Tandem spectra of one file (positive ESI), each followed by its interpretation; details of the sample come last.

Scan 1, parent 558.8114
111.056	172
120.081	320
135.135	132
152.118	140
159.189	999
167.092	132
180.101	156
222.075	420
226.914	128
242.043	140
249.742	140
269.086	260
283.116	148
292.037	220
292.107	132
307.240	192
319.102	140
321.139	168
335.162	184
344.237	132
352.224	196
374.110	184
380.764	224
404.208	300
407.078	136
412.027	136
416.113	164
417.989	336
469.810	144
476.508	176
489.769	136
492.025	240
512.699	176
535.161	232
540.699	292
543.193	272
Fragments with one fitting formula: 120.081 C8H10N+, 111.056 C5H7N2O+. Possible markers: 120.081 (phenylalanine immonium). Formula: undetermined. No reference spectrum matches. The spectrum may be mixed. Retention time: 5.7 min. Collision energy 15.

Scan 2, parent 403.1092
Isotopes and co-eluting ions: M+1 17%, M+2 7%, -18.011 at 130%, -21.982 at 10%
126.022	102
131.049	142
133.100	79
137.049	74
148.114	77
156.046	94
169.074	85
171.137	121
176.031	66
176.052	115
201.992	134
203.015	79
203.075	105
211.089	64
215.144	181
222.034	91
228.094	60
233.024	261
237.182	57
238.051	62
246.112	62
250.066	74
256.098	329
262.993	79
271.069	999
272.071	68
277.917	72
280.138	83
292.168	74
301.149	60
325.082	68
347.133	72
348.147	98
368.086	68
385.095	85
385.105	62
Mass differences fit C5H8O4 to 271.069. Formula: undetermined. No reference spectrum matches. Retention time: 5.7 min. Collision energy 15.

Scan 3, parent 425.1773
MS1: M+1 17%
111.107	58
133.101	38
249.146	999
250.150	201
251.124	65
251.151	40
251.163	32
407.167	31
Likely formula C19H30O9 ([M+Na]+, ion C19H30NaO9+). (p = 0.89). Retention time: 5.8 min. Collision energy 15.
Assigned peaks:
- 251.124 = C12H20NaO4+
- 249.146 = C13H22NaO3+

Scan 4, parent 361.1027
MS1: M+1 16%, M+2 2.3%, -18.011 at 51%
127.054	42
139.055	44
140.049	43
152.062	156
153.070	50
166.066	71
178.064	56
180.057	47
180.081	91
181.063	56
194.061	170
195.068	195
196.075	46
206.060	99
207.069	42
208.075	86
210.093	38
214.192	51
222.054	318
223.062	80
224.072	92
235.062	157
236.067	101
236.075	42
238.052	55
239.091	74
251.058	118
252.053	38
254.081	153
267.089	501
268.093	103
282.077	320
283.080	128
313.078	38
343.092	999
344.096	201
Ion formula probably C17H17N2O7+. This ion alone may not settle the call. (p = 0.78). Retention time: 5.9 min. Collision energy 15.
Assigned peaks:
- 343.092 = C17H15N2O6+ (H2O lost)
- 282.077 = C16H12NO4+ (CH5NO3 lost)
- 254.081 = C15H12NO3+
- 238.052 = C14H8NO3+
- 224.072 = C14H10NO2+
- 222.054 = C14H8NO2+
- 208.075 = C14H10NO+
- 206.060 = C14H8NO+
- 194.061 = C13H8NO+
- 180.081 = C13H10N+
- 178.064 = C13H8N+
- 166.066 = C12H8N+
- 153.070 = C12H9+
- 140.049 = C10H6N+
- 139.055 = C11H7+
- 127.054 = C10H7+

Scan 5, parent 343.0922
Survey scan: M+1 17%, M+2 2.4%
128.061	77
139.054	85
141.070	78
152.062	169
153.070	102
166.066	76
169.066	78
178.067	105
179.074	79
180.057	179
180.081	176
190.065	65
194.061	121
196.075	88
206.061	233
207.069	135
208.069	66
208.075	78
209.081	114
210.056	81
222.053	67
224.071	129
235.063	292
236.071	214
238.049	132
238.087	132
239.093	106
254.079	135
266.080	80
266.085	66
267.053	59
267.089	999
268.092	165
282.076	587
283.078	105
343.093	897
Likely formula C17H14N2O6 ([M+H]+, ion C17H15N2O6+). (p = 0.78). Retention time: 5.9 min. Collision energy 15.
Structure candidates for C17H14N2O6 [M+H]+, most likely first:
- COC(=O)c1c(C)nc2c(c1-c1ccccc1[N+](=O)[O-])C(=O)OCC2: 0.18
- not listed: 0.82
Assigned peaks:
- 343.093 = precursor
- 282.076 = C16H12NO4+ (CH3NO2 lost)
- 266.080 = C16H12NO3+ (CH3NO3 lost)
- 238.087 = C15H12NO2+
- 238.049 = C14H8NO3+
- 236.071 = C15H10NO2+
- 224.071 = C14H10NO2+
- 210.056 = C13H8NO2+
- 208.075 = C14H10NO+
- 206.061 = C14H8NO+
- 196.075 = C13H10NO+
- 194.061 = C13H8NO+
- 190.065 = C14H8N+
- 180.081 = C13H10N+
- 169.066 = C12H9O+
- 166.066 = C12H8N+
- 153.070 = C12H9+
- 141.070 = C11H9+
- 139.054 = C11H7+

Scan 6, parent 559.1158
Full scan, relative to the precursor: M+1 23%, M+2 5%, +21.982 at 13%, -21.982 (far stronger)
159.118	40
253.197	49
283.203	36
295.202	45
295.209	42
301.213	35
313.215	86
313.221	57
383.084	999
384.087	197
Likely formula C23H24N2O13 ([M+Na]+, ion C23H24N2NaO13+). Class: Organooxygen compounds. This ion alone may not settle the call. (p = 0.87). Retention time: 5.9 min. Collision energy 15.
Assigned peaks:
- 383.084 = C17H16N2NaO7+
- 159.118 = C12H15+

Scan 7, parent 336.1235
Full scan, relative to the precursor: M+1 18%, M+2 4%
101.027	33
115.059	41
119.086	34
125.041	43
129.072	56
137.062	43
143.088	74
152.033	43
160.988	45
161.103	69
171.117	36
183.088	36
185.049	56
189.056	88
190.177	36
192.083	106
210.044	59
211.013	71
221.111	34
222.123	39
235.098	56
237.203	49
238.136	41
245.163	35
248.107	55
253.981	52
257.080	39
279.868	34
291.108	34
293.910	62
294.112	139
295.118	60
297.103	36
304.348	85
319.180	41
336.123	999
Mass differences fit C2H2O to 294.112. Fragments with one fitting formula: 119.086 C9H11+. Formula: undetermined. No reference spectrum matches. Retention time: 6.0 min. Collision energy 15.

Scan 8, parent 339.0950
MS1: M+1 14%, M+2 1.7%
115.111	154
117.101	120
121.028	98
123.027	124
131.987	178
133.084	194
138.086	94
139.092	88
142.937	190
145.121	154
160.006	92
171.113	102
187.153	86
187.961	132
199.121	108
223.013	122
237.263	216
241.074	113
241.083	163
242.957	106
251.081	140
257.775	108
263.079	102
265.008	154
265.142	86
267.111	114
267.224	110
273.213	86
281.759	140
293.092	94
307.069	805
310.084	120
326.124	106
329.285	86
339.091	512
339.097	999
Mass differences fit CH4O to 307.069, CH2O2 to 293.092. Fragments with one fitting formula: 117.101 C5H13N2O+. Formula: undetermined. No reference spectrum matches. Retention time: 6.0 min. Collision energy 15.

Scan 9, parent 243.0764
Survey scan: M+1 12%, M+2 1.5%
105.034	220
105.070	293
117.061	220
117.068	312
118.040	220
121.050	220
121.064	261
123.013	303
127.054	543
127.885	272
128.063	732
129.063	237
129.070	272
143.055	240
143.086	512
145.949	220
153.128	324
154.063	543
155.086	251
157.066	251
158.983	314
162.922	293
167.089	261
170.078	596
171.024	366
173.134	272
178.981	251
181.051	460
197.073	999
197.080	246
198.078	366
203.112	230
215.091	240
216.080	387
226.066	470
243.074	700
Ion formula probably C13H11N2O3+. Some main peaks are unassigned, so the spectrum may be mixed. Retention time: 6.0 min. Collision energy 15.

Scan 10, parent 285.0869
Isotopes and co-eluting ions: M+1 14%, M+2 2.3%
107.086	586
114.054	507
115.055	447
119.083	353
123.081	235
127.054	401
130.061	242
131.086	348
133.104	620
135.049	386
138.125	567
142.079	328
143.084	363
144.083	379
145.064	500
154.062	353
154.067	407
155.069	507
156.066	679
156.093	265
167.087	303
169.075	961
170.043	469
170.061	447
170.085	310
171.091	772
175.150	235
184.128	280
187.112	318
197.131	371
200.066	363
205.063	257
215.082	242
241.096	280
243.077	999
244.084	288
Mass differences fit C2H2O to 243.077. Fragments with one fitting formula: 131.086 C10H11+, 127.054 C10H7+, 115.055 C9H7+, 107.086 C8H11+. Formula: undetermined. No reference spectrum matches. Retention time: 6.1 min. Collision energy 15.

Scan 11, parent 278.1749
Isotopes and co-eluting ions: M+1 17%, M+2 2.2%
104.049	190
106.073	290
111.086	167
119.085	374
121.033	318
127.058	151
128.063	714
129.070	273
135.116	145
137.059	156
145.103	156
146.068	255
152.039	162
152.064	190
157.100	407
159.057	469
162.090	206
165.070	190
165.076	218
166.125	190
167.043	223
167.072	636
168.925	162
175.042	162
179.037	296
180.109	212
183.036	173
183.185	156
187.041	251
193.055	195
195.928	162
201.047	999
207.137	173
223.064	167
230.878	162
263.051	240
Ion formula probably C16H24NO3+. Some main peaks are unassigned, so the spectrum may be mixed. Retention time: 6.1 min. Collision energy 15.

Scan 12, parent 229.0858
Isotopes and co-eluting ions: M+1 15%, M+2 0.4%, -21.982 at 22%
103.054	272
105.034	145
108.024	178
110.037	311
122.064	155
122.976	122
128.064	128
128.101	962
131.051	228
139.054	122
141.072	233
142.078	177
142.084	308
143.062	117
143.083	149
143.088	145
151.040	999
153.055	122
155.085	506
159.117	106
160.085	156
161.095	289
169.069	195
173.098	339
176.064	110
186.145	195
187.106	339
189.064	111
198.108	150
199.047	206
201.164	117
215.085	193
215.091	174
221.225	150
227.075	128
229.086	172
Ion formula C14H13O3+; adduct and structure open. Some main peaks are unassigned, so the spectrum may be mixed. Retention time: 6.1 min. Collision energy 15.

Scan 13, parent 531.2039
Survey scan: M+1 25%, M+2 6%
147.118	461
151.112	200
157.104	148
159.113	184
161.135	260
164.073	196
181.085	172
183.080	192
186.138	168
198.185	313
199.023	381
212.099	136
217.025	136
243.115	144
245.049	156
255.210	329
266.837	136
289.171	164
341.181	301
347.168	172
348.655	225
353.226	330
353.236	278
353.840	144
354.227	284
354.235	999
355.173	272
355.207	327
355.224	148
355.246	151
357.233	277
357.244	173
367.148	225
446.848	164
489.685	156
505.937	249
Ion formula probably C22H36NaO13+. A better scan would help confirm this. Retention time: 6.1 min. Collision energy 15.

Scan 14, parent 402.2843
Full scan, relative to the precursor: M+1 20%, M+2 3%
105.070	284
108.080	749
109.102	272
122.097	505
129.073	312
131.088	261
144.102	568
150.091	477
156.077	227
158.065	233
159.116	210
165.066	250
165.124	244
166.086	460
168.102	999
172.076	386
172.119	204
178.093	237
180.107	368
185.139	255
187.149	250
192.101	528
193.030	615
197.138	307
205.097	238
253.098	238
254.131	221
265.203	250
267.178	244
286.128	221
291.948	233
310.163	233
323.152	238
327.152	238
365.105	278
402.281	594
Fragments with one fitting formula: 122.097 C8H12N+, 109.102 C8H13+, 105.070 C8H9+. Formula: undetermined. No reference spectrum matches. Retention time: 6.2 min. Collision energy 15.

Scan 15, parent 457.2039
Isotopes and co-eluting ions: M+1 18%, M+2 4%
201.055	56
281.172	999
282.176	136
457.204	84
Likely metal adduct ion. (p = 0.64). Retention time: 6.3 min. Collision energy 15.

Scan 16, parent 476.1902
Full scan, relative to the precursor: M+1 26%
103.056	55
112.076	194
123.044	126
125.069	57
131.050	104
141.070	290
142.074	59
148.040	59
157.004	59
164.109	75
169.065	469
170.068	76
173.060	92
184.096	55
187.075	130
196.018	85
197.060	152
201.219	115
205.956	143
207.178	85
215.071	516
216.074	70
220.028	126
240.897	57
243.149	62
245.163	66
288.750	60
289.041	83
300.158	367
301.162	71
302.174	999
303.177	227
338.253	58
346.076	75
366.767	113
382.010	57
Ion formula probably C24H30NO9+. (p = 0.59). Retention time: 6.4 min. Collision energy 15.
Assigned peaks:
- 302.174 = C18H24NO3+
- 300.158 = C18H22NO3+
- 215.071 = C13H11O3+
- 205.956 = C4NO9+
- 197.060 = C13H9O2+
- 187.075 = C12H11O2+
- 184.096 = C9H14NO3+
- 173.060 = C11H9O2+
- 169.065 = C12H9O+
- 148.040 = C8H6NO2+
- 141.070 = C11H9+
- 131.050 = C9H7O+
- 123.044 = C7H7O2+
- 112.076 = C6H10NO+
- 103.056 = C8H7+

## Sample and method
Instrument: Waters SYNAPT G2-S
